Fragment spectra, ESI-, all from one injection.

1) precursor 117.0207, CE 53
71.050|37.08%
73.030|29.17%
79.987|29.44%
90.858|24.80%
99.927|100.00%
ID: Reads as inorganic or metal-containing ion. Estimated probability 0.65. The spectrum may be mixed. It comes off at 22.7 min.

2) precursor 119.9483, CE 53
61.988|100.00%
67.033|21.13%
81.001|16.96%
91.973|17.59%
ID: Reads as inorganic or metal-containing ion. Estimated probability 0.65. It comes off at 23.1 min.

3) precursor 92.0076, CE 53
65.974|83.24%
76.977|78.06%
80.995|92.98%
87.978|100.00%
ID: Reads as inorganic or metal-containing ion. Estimated probability 0.65. The spectrum may be mixed. It comes off at 25.1 min.

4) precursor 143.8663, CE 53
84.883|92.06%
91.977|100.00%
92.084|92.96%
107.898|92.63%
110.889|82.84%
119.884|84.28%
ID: Reads as inorganic or metal-containing ion. Estimated probability 0.65. It comes off at 27.0 min.

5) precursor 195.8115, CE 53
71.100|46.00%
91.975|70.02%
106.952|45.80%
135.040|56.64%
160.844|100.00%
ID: Reads as inorganic or metal-containing ion. Estimated probability 0.65. It comes off at 27.0 min.

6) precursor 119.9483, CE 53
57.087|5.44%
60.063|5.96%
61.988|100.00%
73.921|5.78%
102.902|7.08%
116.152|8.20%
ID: Reads as inorganic or metal-containing ion. Estimated probability 0.65. It comes off at 27.7 min.

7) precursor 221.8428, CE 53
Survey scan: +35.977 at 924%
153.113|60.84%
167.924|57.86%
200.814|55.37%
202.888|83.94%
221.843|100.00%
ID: Reads as inorganic or metal-containing ion. Estimated probability 0.65. It comes off at 28.4 min.

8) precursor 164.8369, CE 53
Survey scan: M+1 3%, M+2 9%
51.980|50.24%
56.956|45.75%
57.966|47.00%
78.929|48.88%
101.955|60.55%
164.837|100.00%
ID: Reads as inorganic or metal-containing ion. Estimated probability 0.65. It comes off at 29.3 min.

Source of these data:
Organism: Rattus norvegicus
MS platform: Thermo Q Exactive Orbitrap
Study design: Untargeted serum metabolomics of rats tested the effect of chronic social isolation, a depression model, and of chronic fluoxetine treatment. Group-housed control and isolated rats received fluoxetine or saline vehicle for 3 weeks.
Preparation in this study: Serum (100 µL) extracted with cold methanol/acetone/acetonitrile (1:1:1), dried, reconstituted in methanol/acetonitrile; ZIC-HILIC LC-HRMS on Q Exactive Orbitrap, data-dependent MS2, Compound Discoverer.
Run details: dose: 15 mg/kg/day; treatment: fluoxetine; material: serum; time: 3 weeks treatment; health: control (group housed)
Project: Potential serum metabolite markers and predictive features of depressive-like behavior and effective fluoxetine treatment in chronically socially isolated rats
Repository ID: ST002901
